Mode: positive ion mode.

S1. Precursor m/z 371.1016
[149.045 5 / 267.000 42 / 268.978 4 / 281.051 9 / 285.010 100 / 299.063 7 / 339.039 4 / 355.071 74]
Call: Likely siloxane background ion. This scan alone may not settle the call. Elutes at 10.2 min.

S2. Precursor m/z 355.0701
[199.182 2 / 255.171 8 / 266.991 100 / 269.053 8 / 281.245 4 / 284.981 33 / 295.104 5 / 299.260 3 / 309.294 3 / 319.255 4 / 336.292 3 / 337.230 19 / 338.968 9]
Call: Likely siloxane background ion. This scan alone may not settle the call. Elutes at 11.2 min.

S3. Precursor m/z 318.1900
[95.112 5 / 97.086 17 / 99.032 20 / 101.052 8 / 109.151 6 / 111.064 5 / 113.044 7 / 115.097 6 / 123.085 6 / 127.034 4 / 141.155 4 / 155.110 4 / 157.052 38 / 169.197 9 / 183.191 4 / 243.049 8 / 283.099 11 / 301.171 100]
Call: Composition C15H28NO6+; not identified further. This scan alone may not settle the call. Elutes at 11.0 min.

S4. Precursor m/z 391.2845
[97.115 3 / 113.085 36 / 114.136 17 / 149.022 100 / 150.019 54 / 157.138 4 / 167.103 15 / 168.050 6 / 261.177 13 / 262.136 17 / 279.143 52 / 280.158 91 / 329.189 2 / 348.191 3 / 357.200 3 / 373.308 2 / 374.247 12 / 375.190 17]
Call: Best ion formula, uncertain: C24H39O4+. Some main peaks are unassigned, so the spectrum may be mixed. Elutes at 11.8 min.

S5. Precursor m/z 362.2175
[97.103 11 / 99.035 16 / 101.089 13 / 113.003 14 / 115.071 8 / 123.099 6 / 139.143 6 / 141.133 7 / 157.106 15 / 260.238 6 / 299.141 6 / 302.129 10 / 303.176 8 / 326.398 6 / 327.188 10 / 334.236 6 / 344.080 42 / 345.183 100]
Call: Composition C17H32NO7+; not identified further. This scan alone may not settle the call. Elutes at 11.1 min.

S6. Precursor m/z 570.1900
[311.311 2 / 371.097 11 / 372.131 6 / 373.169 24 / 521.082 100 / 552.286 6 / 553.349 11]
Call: Best ion formula, uncertain: C28H32N3O8S+. Some main peaks are unassigned, so the spectrum may be mixed. Elutes at 11.2 min.

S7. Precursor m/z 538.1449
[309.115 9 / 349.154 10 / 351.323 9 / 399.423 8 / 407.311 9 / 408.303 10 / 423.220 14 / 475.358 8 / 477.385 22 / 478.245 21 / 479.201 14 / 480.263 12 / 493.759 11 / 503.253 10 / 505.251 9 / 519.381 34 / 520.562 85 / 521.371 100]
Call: Likely siloxane background ion. This scan alone may not settle the call. Elutes at 11.8 min.

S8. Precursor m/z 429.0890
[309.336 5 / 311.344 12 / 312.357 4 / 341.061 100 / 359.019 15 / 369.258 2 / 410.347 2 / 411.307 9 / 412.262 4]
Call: Likely siloxane background ion. This scan alone may not settle the call. Elutes at 10.5 min.

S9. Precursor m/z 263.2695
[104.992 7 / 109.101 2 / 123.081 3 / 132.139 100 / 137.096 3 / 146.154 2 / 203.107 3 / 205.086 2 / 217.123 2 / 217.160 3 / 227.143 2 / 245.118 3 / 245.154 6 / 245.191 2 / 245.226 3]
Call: Best ion formula, uncertain: C14H35N2O2+. Elutes at 11.5 min.

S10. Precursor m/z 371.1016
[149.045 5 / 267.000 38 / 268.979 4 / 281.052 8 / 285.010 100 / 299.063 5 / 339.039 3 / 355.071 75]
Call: Likely siloxane background ion. This scan alone may not settle the call. Elutes at 11.2 min.

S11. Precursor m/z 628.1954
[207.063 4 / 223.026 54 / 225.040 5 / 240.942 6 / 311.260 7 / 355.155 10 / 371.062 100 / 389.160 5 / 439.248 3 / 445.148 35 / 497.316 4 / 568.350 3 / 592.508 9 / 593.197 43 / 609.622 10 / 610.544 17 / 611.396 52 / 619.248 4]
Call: Likely siloxane background ion. This scan alone may not settle the call. Elutes at 10.2 min.

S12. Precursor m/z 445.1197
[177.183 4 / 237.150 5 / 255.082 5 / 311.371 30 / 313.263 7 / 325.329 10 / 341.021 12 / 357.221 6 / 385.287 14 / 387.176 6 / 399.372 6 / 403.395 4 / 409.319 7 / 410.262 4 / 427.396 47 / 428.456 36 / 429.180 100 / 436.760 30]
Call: Likely siloxane background ion. This scan alone may not settle the call. Elutes at 10.5 min.

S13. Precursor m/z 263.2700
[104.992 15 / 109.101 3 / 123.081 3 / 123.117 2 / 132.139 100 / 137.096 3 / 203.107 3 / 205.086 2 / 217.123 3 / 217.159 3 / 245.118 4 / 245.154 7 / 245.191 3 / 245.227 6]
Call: Best ion formula, uncertain: C14H35N2O2+. Elutes at 11.2 min.

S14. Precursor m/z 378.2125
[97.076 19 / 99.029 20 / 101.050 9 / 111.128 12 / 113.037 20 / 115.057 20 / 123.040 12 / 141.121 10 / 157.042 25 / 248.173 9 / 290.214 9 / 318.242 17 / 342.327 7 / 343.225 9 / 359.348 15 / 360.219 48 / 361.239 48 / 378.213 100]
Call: Best ion formula, uncertain: C17H32NO8+. This scan alone may not settle the call. Elutes at 10.1 min.

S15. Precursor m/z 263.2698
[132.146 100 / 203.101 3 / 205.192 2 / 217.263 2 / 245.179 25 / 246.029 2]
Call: Best ion formula, uncertain: C14H35N2O2+. This scan alone may not settle the call. Some main peaks are unassigned, so the spectrum may be mixed. Elutes at 10.7 min.

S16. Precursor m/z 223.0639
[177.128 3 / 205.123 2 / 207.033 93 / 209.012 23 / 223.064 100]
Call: Likely siloxane background ion. Elutes at 10.3 min.

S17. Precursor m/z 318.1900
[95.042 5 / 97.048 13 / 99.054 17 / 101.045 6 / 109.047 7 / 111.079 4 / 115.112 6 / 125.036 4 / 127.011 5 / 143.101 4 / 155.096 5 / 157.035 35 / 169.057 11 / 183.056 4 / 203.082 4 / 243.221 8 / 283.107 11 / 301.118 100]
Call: Composition C15H28NO6+; not identified further. This scan alone may not settle the call. Some main peaks are unassigned, so the spectrum may be mixed. Elutes at 11.5 min.

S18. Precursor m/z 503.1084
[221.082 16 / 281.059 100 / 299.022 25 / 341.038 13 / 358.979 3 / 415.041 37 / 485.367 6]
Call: Best ion formula, uncertain: C19H22Cl2N8NaO3+. This scan alone may not settle the call. Elutes at 11.2 min.

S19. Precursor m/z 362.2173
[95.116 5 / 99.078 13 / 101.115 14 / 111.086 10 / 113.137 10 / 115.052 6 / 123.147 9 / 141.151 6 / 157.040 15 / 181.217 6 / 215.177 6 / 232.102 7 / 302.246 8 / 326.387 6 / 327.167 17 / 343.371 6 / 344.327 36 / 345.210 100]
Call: Composition C17H32NO7+; not identified further. This scan alone may not settle the call. Elutes at 10.2 min.

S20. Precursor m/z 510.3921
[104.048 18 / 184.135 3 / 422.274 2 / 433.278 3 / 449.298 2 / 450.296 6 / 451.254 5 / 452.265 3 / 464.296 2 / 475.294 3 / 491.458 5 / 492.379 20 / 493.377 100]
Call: Best ion formula, uncertain: C26H57NO6P+. Elutes at 10.1 min.

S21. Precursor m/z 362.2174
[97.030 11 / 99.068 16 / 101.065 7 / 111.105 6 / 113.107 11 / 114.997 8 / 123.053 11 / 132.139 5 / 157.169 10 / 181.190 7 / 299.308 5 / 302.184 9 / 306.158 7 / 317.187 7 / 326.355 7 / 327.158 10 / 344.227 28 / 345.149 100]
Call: Composition C17H32NO7+; not identified further. This scan alone may not settle the call. Elutes at 10.6 min.

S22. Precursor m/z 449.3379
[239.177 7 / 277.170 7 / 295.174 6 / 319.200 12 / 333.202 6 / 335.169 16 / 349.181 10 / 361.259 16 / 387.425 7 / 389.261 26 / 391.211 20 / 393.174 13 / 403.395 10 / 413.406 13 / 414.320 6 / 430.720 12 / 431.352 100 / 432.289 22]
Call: Best ion formula, uncertain: C26H45N2O4+. This scan alone may not settle the call. Elutes at 11.8 min.

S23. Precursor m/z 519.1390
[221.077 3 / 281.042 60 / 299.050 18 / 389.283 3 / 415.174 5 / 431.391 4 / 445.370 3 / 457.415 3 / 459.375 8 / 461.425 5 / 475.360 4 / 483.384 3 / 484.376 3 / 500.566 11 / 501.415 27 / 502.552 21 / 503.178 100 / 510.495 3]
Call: Likely siloxane background ion. This scan alone may not settle the call. Elutes at 11.4 min.

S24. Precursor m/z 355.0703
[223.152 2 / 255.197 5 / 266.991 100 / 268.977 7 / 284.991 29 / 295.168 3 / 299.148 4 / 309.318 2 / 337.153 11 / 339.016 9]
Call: Likely siloxane background ion. This scan alone may not settle the call. Elutes at 10.2 min.

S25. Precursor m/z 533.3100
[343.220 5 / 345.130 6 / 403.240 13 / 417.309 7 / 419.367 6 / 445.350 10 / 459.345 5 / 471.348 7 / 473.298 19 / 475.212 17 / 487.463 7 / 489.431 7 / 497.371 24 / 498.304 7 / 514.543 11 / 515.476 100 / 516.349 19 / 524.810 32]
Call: Best ion formula, uncertain: C28H46NaO8+. This scan alone may not settle the call. Elutes at 11.5 min.

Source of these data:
Instrument: LTQ Velos ETD
Study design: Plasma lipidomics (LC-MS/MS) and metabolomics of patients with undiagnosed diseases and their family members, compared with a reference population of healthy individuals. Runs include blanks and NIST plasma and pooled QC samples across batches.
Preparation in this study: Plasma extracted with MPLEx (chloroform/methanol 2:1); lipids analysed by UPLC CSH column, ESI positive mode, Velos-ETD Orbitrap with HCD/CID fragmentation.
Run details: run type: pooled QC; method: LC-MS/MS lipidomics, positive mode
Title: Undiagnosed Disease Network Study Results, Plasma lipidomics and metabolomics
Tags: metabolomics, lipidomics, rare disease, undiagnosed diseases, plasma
